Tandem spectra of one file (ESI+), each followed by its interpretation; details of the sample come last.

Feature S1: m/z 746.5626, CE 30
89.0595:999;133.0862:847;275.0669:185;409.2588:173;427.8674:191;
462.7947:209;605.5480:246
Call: Ion formula probably C37H80NO13+. (p = 0.61). Retention 1319 s.
Chance of each structure for C37H76O13 [M+NH4]+: 11% CCCCCCCCCCCCCOCCOCCOCCOCCOCCOCCOCCOCCOCCOCCOCCOCCO | 89% not listed

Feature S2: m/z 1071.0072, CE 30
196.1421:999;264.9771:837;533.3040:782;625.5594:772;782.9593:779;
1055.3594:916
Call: Ion formula probably C69H132NO6+. This scan alone may not settle the call. Much of the strong signal is not assigned to this ion. Retention 1320 s.

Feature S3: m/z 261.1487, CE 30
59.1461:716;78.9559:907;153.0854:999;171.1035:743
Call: Ion formula probably C16H21O3+. Another ion of the same compound would help confirm this. Much of the strong signal is not assigned to this ion. Retention 1320 s.

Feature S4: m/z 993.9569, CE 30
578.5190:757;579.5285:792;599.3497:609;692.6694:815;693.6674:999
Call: Ion formula probably C62H125N2O6+. Another ion of the same compound would help confirm this. Retention 1320 s.

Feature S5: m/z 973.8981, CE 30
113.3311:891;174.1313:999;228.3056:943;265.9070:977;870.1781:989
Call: Ion formula probably C62H118NO6+. What was isolated is the M+1 isotope of that ion. Retention 1320 s.

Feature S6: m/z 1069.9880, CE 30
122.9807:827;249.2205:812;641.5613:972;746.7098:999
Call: Ion formula probably C68H129N2O6+. Another ion of the same compound would help confirm this. Retention 1320 s.

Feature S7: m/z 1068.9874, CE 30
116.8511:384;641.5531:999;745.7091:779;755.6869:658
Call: Ion formula C69H130NO6+; adduct and structure open. Retention 1320 s.

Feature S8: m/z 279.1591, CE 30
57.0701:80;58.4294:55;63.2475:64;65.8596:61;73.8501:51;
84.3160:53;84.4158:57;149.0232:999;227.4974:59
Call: Ion formula C16H23O4+; adduct and structure open. Likely class: Benzene and substituted derivatives. This scan alone may not settle the call. (p = 0.98). Retention 1320 s.
Chance of each structure for C16H22O4 [M+H]+: 23% Dibutyl phthalate, CCCCOC(=O)c1ccccc1C(=O)OCCCC | 5% Diisobutyl phthalate, CC(C)COC(=O)c1ccccc1C(=O)OCC(C)C | 5% Octyl hydrogen phthalate, CCCCCCCCOC(=O)c1ccccc1C(=O)O | 67% not listed

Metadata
Source: Caenorhabditis elegans
Instrument: Thermo Orbitrap ID-X Tribrid
Method: positive mode lipidomics, C18
Material: whole worms (day 1 adults)
Genotype: wild type
Medium: NGM plates with OP50, 51 mM NaCl
Time: day 1 adult
This injection: chromatography: Reversed phase; Thermo Accucore Vanquish C18+ UHPLC (100 x 2.1mm, 1.5um)
Study: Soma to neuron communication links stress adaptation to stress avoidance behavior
